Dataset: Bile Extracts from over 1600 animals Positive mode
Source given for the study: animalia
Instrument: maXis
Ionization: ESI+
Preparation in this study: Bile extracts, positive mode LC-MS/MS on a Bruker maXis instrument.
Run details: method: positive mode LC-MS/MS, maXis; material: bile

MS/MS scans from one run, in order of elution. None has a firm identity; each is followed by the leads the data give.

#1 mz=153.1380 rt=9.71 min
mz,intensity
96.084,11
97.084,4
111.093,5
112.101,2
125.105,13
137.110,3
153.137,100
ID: Ion formula C9H17N2+; adduct and structure open. A better scan would help confirm this.

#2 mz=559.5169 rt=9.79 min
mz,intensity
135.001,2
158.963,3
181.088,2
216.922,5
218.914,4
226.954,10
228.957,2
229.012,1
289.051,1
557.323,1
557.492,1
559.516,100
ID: Likely inorganic or metal-containing ion. Estimated probability 0.80.

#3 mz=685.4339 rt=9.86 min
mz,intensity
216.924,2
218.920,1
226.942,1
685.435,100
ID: Ion formula C42H63NaO4P+; adduct and structure open. Another ion of the same compound would help confirm this.

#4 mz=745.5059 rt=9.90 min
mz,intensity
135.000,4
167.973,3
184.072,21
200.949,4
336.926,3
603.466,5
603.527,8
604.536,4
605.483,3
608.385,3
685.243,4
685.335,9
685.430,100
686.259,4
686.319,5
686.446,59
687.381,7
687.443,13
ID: Tentative composition C39H74N2O9P+. A better scan would help confirm this. Estimated probability 0.72.
Assigned peaks: m/z 686.446 C36H65NO9P+ (loss of C3H9N)

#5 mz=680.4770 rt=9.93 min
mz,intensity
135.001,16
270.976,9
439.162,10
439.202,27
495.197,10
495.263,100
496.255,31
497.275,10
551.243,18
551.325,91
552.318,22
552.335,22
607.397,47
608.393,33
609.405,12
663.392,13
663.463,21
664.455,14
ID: Tentative composition C42H67NO4P+. Class: Organic phosphoric acids and derivatives. Estimated probability 0.86.
Assigned peaks: m/z 664.455 C41H63NO4P+ (loss of CH4); m/z 609.405 C38H58O4P+ (loss of C4H9N); m/z 552.318 C33H47NO4P+; m/z 551.325 C34H48O4P+; m/z 497.275 C30H42O4P+; m/z 496.255 C29H39NO4P+; m/z 495.263 C30H40O4P+; m/z 439.202 C26H32O4P+

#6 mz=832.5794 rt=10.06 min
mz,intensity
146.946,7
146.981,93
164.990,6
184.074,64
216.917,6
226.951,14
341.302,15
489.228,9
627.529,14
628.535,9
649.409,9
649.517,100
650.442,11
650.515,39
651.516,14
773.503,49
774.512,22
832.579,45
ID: Tentative composition C46H84NNaO8P+. Class: Glycerophospholipids. Estimated probability 0.61.
Assigned peaks: m/z 832.579 precursor; m/z 773.503 C43H75NaO8P+ (loss of C3H9N); m/z 341.302 C21H41O3+; m/z 146.981 C2H5NaO4P+

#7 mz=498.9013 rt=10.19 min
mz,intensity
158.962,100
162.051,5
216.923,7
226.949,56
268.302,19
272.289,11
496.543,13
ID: Likely inorganic or metal-containing ion. A better scan would help confirm this. Estimated probability 0.76.

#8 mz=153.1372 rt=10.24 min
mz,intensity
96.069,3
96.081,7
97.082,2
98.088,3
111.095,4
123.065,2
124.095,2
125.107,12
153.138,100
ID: Ion formula C9H17N2+; adduct and structure open. Class: Azepanes. A better scan would help confirm this. Estimated probability 0.96.
Assigned peaks: m/z 153.138 precursor; m/z 125.107 C7H13N2+ (loss of C2H4); m/z 96.081 C6H10N+ (loss of C3H7N)

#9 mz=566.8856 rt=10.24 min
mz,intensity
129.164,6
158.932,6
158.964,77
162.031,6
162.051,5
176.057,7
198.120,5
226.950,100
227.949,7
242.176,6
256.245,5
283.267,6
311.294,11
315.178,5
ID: Reads as salt cluster ion (C8O8F12Na5+). Estimated probability 0.53.

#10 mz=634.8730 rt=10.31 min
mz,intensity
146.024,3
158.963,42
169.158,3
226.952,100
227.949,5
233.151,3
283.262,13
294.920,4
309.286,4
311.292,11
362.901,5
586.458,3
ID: Likely inorganic or metal-containing ion. Estimated probability 0.80.

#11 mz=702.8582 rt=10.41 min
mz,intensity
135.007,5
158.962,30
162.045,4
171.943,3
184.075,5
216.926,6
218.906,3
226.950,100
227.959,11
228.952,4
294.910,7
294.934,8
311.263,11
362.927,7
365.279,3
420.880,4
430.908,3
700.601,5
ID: Reads as salt cluster ion (C10O10F15Na6+). Estimated probability 0.64.

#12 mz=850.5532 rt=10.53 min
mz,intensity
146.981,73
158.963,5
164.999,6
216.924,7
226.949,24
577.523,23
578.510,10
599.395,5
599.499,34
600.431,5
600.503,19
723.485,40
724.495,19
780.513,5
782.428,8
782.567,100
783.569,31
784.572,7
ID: Tentative composition C45H82NNaO10P+. Another ion of the same compound would help confirm this. Estimated probability 0.53.
Assigned peaks: m/z 577.523 C37H69O4+; m/z 164.999 C2H6NaO7+; m/z 146.981 C2H5NaO4P+

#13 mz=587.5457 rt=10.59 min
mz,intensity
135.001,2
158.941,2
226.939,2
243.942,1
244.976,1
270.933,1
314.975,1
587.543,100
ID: Likely inorganic or metal-containing ion. A better scan would help confirm this. Estimated probability 0.78.

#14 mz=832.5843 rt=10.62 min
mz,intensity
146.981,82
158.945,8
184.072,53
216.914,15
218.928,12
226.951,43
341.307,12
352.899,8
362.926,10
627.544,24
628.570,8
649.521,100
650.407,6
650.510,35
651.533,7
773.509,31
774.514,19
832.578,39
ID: Likely the lipid PC 40:7 (C48H82NO8P, [M+H]+). Estimated probability 0.76.
Assigned peaks: m/z 832.578 precursor; m/z 773.509 C45H74O8P+ (loss of C3H9N)

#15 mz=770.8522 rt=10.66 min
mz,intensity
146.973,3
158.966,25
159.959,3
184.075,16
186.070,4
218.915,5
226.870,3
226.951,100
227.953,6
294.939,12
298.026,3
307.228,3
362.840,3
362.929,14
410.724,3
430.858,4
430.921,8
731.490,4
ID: Reads as salt cluster ion (C11H7O18F6Na10+). Estimated probability 0.90.

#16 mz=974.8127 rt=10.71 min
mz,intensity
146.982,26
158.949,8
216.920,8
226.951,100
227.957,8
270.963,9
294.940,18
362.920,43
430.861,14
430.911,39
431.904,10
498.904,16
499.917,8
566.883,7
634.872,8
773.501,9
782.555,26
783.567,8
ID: Tentative composition C63H108NO6+. Much of the strong signal is not assigned to this ion.

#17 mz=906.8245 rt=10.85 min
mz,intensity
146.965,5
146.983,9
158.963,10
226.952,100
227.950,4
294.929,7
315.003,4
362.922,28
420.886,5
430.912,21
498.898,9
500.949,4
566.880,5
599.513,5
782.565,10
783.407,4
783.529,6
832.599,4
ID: Reads as salt cluster ion (C13H13O26Na14+). A better scan would help confirm this. Estimated probability 0.88.

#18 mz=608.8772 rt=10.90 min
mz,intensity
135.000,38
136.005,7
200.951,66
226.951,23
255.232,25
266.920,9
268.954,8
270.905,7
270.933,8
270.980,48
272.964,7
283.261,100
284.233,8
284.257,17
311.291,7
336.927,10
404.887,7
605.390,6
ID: Likely inorganic or metal-containing ion. A better scan would help confirm this. Estimated probability 0.76.

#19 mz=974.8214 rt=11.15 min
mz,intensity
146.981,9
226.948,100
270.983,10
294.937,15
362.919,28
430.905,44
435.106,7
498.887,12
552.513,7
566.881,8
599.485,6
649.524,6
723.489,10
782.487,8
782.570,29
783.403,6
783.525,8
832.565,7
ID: Tentative composition C63H108NO6+. A better scan would help confirm this. Much of the strong signal is not assigned to this ion.

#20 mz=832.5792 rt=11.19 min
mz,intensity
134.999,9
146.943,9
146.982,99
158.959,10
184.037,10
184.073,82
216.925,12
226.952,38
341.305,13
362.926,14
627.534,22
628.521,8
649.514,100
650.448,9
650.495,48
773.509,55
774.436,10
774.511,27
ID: Likely formula C48H82NO8P ([M+H]+, ion C48H83NO8P+). Class: Glycerophospholipids. Estimated probability 0.76.
Assigned peaks: m/z 773.509 C45H74O8P+ (loss of C3H9N); m/z 650.448 C37H65NO6P+; m/z 627.534 C41H71O4+; m/z 341.305 C21H41O3+

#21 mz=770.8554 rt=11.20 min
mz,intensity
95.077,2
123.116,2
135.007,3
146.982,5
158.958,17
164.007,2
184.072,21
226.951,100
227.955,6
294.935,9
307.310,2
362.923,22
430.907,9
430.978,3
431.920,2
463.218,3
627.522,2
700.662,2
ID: Reads as salt cluster ion (C11H7O18F6Na10+). Estimated probability 0.90.

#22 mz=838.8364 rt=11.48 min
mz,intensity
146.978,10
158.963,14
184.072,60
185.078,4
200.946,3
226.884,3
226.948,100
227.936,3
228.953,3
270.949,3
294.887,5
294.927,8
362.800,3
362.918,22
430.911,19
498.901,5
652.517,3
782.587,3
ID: Reads as salt cluster ion (C12H8O20F6Na11+). A better scan would help confirm this. Estimated probability 0.88.

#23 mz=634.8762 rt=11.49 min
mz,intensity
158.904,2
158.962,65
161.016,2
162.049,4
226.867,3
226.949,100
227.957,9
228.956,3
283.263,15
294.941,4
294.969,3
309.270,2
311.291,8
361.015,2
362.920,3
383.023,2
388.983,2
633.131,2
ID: Likely inorganic or metal-containing ion. Estimated probability 0.80.

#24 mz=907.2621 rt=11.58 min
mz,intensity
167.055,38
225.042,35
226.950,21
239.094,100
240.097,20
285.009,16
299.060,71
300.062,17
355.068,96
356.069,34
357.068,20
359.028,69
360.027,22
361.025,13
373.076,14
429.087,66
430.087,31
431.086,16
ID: Likely siloxane background ion. Estimated probability 0.95.

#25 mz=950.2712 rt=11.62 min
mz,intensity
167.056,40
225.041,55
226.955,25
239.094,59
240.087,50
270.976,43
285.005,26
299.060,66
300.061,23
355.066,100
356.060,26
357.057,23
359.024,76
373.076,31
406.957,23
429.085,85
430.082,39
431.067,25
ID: Likely siloxane background ion. Estimated probability 0.95.
